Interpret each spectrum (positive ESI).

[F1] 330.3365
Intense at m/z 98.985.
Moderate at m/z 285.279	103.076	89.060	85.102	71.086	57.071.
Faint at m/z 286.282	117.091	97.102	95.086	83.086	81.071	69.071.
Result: Low-mass fragments fit 103.076 C5H11O2+, 97.102 C7H13+, 95.086 C7H11+, 89.060 C4H9O2+, 85.102 C6H13+, 83.086 C6H11+, 71.086 C5H11+, 69.071 C5H9+, 57.071 C4H9+. No formula scored well. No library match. Retention 55.2 min.

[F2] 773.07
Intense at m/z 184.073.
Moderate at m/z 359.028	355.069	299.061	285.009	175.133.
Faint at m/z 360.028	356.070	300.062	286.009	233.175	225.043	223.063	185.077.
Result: Reads as siloxane background ion. Retention 55.2 min.

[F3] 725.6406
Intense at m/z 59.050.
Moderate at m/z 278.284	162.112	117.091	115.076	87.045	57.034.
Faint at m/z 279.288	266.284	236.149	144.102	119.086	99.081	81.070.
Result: Low-mass fragments fit 119.086 C9H11+, 117.091 C6H13O2+, 115.076 C6H11O2+, 99.081 C6H11O+, 87.045 C4H7O2+, 81.070 C6H9+, 59.050 C3H7O+, 57.034 C3H5O+. No formula scored well. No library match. Retention 55.2 min.

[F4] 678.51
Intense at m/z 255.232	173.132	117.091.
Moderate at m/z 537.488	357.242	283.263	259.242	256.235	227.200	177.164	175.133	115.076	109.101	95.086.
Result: Low-mass fragments fit 117.091 C6H13O2+, 115.076 C6H11O2+, 109.101 C8H13+, 95.086 C7H11+. No formula scored well. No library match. Retention 55.2 min.

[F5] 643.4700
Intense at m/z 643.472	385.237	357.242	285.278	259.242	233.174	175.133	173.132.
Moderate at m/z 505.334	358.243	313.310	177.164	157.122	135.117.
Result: Low-mass fragments fit 173.132 C13H17+, 135.117 C10H15+. No formula scored well. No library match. Retention 55.2 min.

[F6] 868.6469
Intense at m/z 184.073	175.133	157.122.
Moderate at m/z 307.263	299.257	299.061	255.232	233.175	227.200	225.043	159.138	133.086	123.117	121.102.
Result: Low-mass fragments fit 123.117 C9H15+, 121.102 C9H13+. No formula scored well. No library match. Retention 55.2 min.

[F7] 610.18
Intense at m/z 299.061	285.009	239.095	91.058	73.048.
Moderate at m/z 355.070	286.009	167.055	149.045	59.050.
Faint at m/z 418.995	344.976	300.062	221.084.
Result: Reads as siloxane background ion. Retention 55.3 min.

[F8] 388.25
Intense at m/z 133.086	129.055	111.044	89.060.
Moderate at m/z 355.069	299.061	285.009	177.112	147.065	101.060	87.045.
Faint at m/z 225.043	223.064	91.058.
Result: Low-mass fragments fit 111.044 C6H7O2+, 101.060 C5H9O2+, 89.060 C4H9O2+, 87.045 C4H7O2+. No formula scored well. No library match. Retention 55.3 min.

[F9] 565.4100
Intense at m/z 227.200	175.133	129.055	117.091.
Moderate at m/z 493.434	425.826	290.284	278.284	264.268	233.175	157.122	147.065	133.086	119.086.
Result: Low-mass fragments fit 119.086 C9H11+, 117.091 C6H13O2+. No formula scored well. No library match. Retention 55.3 min.

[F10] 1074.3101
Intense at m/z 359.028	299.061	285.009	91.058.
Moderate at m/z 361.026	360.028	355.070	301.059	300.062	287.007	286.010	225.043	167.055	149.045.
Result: Reads as siloxane background ion. Retention 55.3 min.

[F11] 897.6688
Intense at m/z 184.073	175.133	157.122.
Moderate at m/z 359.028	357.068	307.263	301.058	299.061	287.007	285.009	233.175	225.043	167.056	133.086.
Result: No formula scored well. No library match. Retention 55.3 min.

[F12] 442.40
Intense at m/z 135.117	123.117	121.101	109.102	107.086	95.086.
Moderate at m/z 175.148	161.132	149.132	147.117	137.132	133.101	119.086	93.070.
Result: Low-mass fragments fit 149.132 C11H17+, 147.117 C11H15+, 137.132 C10H17+, 135.117 C10H15+, 123.117 C9H15+, 121.101 C9H13+, 119.086 C9H11+, 109.102 C8H13+, 107.086 C8H11+, 95.086 C7H11+, 93.070 C7H9+. No formula scored well. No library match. Retention 55.5 min.

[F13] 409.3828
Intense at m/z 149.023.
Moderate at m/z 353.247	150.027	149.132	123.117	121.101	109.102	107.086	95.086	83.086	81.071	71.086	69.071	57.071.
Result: Low-mass fragments fit 123.117 C9H15+, 121.101 C9H13+, 109.102 C8H13+, 107.086 C8H11+, 95.086 C7H11+, 83.086 C6H11+, 81.071 C6H9+, 71.086 C5H11+, 69.071 C5H9+, 57.071 C4H9+. No formula scored well. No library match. Retention 55.5 min.

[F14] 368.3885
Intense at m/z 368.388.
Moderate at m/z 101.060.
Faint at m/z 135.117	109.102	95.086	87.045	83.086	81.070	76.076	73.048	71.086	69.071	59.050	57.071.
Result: Low-mass fragments fit 135.117 C10H15+, 109.102 C8H13+, 101.060 C5H9O2+, 95.086 C7H11+, 87.045 C4H7O2+, 83.086 C6H11+, 81.070 C6H9+, 76.076 C3H10NO+, 71.086 C5H11+, 69.071 C5H9+, 59.050 C3H7O+, 57.071 C4H9+. No formula scored well. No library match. Retention 55.5 min.

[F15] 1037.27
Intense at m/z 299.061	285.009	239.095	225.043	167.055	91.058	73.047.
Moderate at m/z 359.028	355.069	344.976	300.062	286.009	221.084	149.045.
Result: Reads as siloxane background ion. Retention 55.5 min.

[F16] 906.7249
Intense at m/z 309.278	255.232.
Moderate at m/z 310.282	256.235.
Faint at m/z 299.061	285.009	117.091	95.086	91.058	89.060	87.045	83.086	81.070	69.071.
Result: Low-mass fragments fit 117.091 C6H13O2+, 95.086 C7H11+, 89.060 C4H9O2+, 87.045 C4H7O2+, 81.070 C6H9+, 69.071 C5H9+. No formula scored well. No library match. Retention 55.6 min.

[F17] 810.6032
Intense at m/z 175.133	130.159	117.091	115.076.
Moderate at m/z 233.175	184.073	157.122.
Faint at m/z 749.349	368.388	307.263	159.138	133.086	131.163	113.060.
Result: Low-mass fragments fit 130.159 C8H20N+, 117.091 C6H13O2+, 115.076 C6H11O2+, 113.060 C6H9O2+. No formula scored well. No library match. Retention 55.6 min.

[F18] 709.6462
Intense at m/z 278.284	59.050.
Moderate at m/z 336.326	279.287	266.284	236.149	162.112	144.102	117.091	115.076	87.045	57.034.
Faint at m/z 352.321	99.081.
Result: Low-mass fragments fit 117.091 C6H13O2+, 99.081 C6H11O+, 87.045 C4H7O2+, 59.050 C3H7O+, 57.034 C3H5O+. No formula scored well. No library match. Retention 55.6 min.

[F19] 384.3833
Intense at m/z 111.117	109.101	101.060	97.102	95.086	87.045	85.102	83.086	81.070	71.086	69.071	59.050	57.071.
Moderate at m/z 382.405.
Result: Low-mass fragments fit 111.117 C8H15+, 109.101 C8H13+, 101.060 C5H9O2+, 97.102 C7H13+, 95.086 C7H11+, 87.045 C4H7O2+, 85.102 C6H13+, 83.086 C6H11+, 81.070 C6H9+, 71.086 C5H11+, 69.071 C5H9+, 59.050 C3H7O+, 57.071 C4H9+. No formula scored well. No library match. Retention 55.6 min.

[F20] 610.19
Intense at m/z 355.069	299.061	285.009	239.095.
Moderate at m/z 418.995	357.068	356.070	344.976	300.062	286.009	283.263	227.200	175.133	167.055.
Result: Reads as siloxane background ion. Retention 55.7 min.

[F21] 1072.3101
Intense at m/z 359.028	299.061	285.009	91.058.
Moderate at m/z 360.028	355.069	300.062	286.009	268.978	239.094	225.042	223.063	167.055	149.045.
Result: Reads as siloxane background ion. Retention 55.7 min.

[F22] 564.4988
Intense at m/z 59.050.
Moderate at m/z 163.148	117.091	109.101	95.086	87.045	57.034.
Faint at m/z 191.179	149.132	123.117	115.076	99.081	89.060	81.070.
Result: Low-mass fragments fit 123.117 C9H15+, 115.076 C6H11O2+, 109.101 C8H13+, 99.081 C6H11O+, 95.086 C7H11+, 89.060 C4H9O2+, 87.045 C4H7O2+, 81.070 C6H9+, 59.050 C3H7O+, 57.034 C3H5O+. No formula scored well. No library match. Retention 55.7 min.

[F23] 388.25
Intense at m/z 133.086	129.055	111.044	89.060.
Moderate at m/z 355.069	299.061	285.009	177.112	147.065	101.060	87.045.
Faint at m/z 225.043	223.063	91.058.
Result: Low-mass fragments fit 111.044 C6H7O2+, 101.060 C5H9O2+, 89.060 C4H9O2+, 87.045 C4H7O2+. No formula scored well. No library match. Retention 55.7 min.

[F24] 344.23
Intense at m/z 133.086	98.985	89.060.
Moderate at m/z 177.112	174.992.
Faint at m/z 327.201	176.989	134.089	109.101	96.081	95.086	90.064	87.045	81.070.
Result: Low-mass fragments fit 95.086 C7H11+, 89.060 C4H9O2+, 87.045 C4H7O2+. No formula scored well. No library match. Retention 55.7 min.

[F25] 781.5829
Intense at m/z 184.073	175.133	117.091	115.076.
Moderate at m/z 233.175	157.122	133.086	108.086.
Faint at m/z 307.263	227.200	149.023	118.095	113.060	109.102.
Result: Low-mass fragments fit 117.091 C6H13O2+, 115.076 C6H11O2+, 113.060 C6H9O2+, 109.102 C8H13+. No formula scored well. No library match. Retention 55.7 min.

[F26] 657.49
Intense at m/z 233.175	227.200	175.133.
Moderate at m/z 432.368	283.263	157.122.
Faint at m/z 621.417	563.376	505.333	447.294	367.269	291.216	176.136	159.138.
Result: No formula scored well. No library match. Retention 55.7 min.

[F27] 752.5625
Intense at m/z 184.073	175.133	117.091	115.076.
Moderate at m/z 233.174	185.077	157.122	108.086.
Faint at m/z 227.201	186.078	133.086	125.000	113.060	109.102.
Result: Low-mass fragments fit 117.091 C6H13O2+, 115.076 C6H11O2+, 113.060 C6H9O2+, 109.102 C8H13+. No formula scored well. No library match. Retention 55.7 min.

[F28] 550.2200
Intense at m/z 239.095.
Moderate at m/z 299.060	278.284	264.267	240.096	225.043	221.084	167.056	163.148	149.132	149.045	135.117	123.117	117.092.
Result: Low-mass fragments fit 163.148 C12H19+, 135.117 C10H15+, 123.117 C9H15+, 117.092 C6H13O2+. No formula scored well. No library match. Retention 55.7 min.

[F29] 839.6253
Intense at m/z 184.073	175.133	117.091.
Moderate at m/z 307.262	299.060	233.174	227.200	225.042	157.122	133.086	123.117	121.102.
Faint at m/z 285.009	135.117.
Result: Low-mass fragments fit 135.117 C10H15+, 123.117 C9H15+, 121.102 C9H13+, 117.091 C6H13O2+. No formula scored well. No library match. Retention 55.7 min.

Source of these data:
Species: Theonella swinhoei
Instrument: Q Exactive
Preparation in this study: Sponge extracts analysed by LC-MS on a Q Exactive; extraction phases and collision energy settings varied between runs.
Data set: Theonella swinhoei (white chemotype)
